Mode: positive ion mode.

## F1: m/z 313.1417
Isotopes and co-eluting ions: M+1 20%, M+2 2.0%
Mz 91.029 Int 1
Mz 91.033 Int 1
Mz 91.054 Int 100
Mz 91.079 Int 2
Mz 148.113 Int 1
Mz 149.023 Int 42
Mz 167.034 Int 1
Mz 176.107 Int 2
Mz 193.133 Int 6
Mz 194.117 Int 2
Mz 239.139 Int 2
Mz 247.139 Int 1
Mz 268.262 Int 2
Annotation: Likely Benzyl butyl phthalate, CCCCOC(=O)c1ccccc1C(=O)OCc1ccccc1 or a close isomer (C19H20O4, [M+H]+). Likely class: Benzene and substituted derivatives. Retention 23.5 min. CE 35.
Structure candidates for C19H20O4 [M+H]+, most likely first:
  Benzyl butyl phthalate, CCCCOC(=O)c1ccccc1C(=O)OCc1ccccc1, p=0.86
  other, p=0.14
Fragment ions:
  91.054 C7H7+
  149.023 C8H5O3+

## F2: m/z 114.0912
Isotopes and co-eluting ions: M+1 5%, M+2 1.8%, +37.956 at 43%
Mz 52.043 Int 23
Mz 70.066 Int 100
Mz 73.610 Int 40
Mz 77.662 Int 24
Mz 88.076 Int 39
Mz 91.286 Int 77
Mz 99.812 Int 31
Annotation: C6H12NO+; most likely C6H11NO as [M+H]+. No structure assigned. Some main peaks are unassigned, so the spectrum may be mixed. Retention 23.6 min. CE 35.

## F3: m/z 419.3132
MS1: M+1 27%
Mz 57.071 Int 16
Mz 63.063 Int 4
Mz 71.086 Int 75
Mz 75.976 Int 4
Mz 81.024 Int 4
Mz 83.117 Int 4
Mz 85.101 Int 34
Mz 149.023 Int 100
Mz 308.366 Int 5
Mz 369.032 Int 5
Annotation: C26H43O4+; most likely C26H42O4 as [M+H]+. No structure assigned. Likely class: Benzene and substituted derivatives. Retention 23.6 min. CE 35.
Structure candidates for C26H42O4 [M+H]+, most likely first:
  Diisononyl phthalate, CC(C)CCCCCCOC(=O)c1ccccc1C(=O)OCCCCCCC(C)C, p=0.30
  Bis(3,5,5-trimethylhexyl) phthalate, CC(CCOC(=O)c1ccccc1C(=O)OCCC(C)CC(C)(C)C)CC(C)(C)C, p=0.05
  bis(2,4-dimethylheptyl) benzene-1,2-dicarboxylate, CCCC(C)CC(C)COC(=O)c1ccccc1C(=O)OCC(C)CC(C)CCC, p=0.03
  other, p=0.62
Fragment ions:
  57.071 C4H9+
  71.086 C5H11+
  85.101 C6H13+
  149.023 C8H5O3+

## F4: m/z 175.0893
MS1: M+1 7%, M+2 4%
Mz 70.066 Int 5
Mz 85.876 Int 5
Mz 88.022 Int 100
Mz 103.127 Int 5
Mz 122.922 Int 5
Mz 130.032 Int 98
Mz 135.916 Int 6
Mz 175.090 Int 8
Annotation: Ion formula probably C7H15N2OS+. Retention 23.6 min. CE 35.
Structure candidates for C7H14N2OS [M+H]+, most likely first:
  N,N-dimethylmorpholine-4-carbothioamide, CN(C)C(=S)N1CCOCC1, p=0.22
  other, p=0.78
Fragment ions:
  88.022 C3H6NS+ (C4H9NO lost)
  130.032 C5H8NOS+ (C2H7N lost)
  175.090 C7H15N2OS+ (precursor)

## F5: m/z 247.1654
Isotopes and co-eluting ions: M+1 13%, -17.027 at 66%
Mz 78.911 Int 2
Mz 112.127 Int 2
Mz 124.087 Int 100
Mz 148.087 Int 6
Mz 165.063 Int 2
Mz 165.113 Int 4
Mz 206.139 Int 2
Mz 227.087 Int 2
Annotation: Ion formula probably C12H19N6+. Retention 23.6 min. CE 35.
Fragment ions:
  124.087 C6H10N3+
  148.087 C8H10N3+ (C4H9N3 lost)
  165.113 C8H13N4+ (C4H6N2 lost)

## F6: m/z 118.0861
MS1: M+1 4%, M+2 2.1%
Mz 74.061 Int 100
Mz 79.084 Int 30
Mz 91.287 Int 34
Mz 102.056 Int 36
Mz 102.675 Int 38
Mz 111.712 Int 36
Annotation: Ion formula C5H12NO2+; adduct and structure open. Some main peaks are unassigned, so the spectrum may be mixed. Retention 23.7 min. CE 35.

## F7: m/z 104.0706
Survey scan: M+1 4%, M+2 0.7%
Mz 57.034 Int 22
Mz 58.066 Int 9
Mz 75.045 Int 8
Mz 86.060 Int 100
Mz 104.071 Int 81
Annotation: Tentatively 3-aminoisobutanoic acid, CC(CN)C(=O)O (C4H9NO2, [M+H]+). Retention 23.7 min. CE 35.
Structure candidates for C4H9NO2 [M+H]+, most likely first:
  3-aminoisobutanoic acid, CC(CN)C(=O)O, p=0.62
  other, p=0.38
Fragment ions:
  57.034 C3H5O+ (CH5NO lost)
  58.066 C3H8N+ (CH2O2 lost)
  75.045 C3H7O2+ (CH3N lost)
  86.060 C4H8NO+ (H2O lost)
  104.071 C4H10NO2+ (precursor)

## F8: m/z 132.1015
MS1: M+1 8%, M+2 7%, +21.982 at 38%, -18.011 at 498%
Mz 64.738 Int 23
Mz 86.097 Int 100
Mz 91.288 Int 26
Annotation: C6H14NO2+; most likely C6H13NO2 as [M+H]+. No structure assigned. Likely class: Carboxylic acids and derivatives. A better scan would help confirm this. Retention 23.7 min. CE 35.
Structure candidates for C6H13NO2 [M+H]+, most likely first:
  Leucine, CC(C)CC(N)C(=O)O, p=0.10
  Isoleucine, CCC(C)C(N)C(=O)O, p=0.04
  other, p=0.86
Fragment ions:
  86.097 C5H12N+ (CH2O2 lost)

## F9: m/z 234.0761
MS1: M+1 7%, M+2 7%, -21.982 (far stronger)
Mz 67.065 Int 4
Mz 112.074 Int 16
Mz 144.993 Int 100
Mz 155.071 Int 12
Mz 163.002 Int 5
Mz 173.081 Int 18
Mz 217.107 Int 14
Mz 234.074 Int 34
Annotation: Tentatively C[N+](C)(CCO)CCCS(=O)(=O)[O-] (C7H17NO4S, [M+Na]+). Likely class: Organic sulfonic acids and derivatives. Retention 23.8 min. CE 35.
Structure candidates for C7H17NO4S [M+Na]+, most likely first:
  C[N+](C)(CCO)CCCS(=O)(=O)[O-], p=0.59
  other, p=0.41
Fragment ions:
  112.074 C4H11NNaO+
  144.993 C3H6NaO3S+ (C4H11NO lost)
  234.074 C7H17NNaO4S+ (precursor)

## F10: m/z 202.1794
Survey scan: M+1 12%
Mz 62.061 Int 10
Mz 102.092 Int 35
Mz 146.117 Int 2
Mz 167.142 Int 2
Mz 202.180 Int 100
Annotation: Likely 4-Hydroxy-1-(2-hydroxyethyl)-2,2,6,6-tetramethylpiperidine, CC1(C)CC(O)CC(C)(C)N1CCO (C11H23NO2, [M+H]+). Likely class: Piperidines. Retention 23.9 min. CE 35.
Structure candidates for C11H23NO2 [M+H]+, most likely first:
  4-Hydroxy-1-(2-hydroxyethyl)-2,2,6,6-tetramethylpiperidine, CC1(C)CC(O)CC(C)(C)N1CCO, p=0.78
  1-(2-hydroxyethyl)-2,2,5,6-tetramethylpiperidin-4-ol, CC1C(O)CC(C)(C)N(CCO)C1C, p=0.04
  1-(2-hydroxyethyl)-2,2,5,5-tetramethylpiperidin-4-ol, CC1(C)CN(CCO)C(C)(C)CC1O, p=0.04
  other, p=0.14
Fragment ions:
  62.061 C2H8NO+
  102.092 C5H12NO+
  146.117 C7H16NO2+ (C4H8 lost)
  167.142 C11H19O+ (H2O + NH3 lost)
  202.180 C11H24NO2+ (precursor)

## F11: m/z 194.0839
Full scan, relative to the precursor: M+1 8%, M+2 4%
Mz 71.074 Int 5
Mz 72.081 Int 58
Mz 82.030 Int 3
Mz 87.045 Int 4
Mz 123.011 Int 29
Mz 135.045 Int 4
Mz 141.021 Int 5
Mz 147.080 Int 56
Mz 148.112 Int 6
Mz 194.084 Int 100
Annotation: C7H16NO3S+; most likely C7H17NO4S as [M+H-H2O]+. No structure assigned. A better scan would help confirm this. Retention 23.9 min. CE 35.
Structure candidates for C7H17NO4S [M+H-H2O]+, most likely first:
  3-[2-hydroxypropyl(methyl)amino]propane-1-sulfonic acid, CC(O)CN(C)CCCS(=O)(=O)O, p=0.32
  other, p=0.68
Fragment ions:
  72.081 C4H10N+
  87.045 C4H7O2+
  123.011 C3H7O3S+ (C4H9N lost)
  194.084 C7H16NO3S+ (precursor)

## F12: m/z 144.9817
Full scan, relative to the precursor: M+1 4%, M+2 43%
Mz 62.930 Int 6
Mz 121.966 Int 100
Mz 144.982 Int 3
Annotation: Likely inorganic or metal-containing ion. A better scan would help confirm this. Retention 23.9 min. CE 35.

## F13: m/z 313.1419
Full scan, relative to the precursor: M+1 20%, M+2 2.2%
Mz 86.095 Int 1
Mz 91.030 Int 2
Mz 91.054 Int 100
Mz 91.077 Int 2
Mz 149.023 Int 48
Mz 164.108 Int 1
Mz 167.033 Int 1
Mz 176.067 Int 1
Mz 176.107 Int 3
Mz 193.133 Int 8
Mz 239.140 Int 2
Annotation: Likely Benzyl butyl phthalate, CCCCOC(=O)c1ccccc1C(=O)OCc1ccccc1 or a close isomer (C19H20O4, [M+H]+). Likely class: Benzene and substituted derivatives. Retention 23.9 min. CE 35.
Structure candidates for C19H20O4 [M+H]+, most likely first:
  Benzyl butyl phthalate, CCCCOC(=O)c1ccccc1C(=O)OCc1ccccc1, p=0.86
  other, p=0.14
Fragment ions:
  91.054 C7H7+
  149.023 C8H5O3+

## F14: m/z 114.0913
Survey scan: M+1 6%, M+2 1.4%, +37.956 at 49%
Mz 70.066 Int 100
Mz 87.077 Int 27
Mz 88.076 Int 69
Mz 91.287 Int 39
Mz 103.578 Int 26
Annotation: Ion formula C6H12NO+; adduct and structure open. A better scan would help confirm this. Retention 24.0 min. CE 35.
Structure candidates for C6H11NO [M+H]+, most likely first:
  2,4,5-trimethyl-2,5-dihydro-1,3-oxazole, CC1=NC(C)OC1C, p=0.24
  other, p=0.76
Fragment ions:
  70.066 C4H8N+ (C2H4O lost)
  88.076 C4H10NO+ (C2H2 lost)

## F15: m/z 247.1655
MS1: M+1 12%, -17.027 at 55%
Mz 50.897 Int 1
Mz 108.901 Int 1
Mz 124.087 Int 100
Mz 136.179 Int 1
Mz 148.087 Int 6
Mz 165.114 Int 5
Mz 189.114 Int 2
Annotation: Ion formula probably C12H19N6+. Retention 24.0 min. CE 35.
Fragment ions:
  124.087 C6H10N3+
  148.087 C8H10N3+ (C4H9N3 lost)
  165.114 C8H13N4+ (C4H6N2 lost)

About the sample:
Source: Mus musculus
Instrument: Thermo Q Exactive Orbitrap
Preparation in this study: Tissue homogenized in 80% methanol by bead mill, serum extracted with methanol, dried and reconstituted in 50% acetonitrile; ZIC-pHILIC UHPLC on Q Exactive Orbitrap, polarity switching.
Sample metadata: time: embryonic day 18; genotype: wild type dam; treatment: 13C-glucose infusion of dam for 3 hours; material: maternal serum; health: normal pregnancy (euglycemic)
Title: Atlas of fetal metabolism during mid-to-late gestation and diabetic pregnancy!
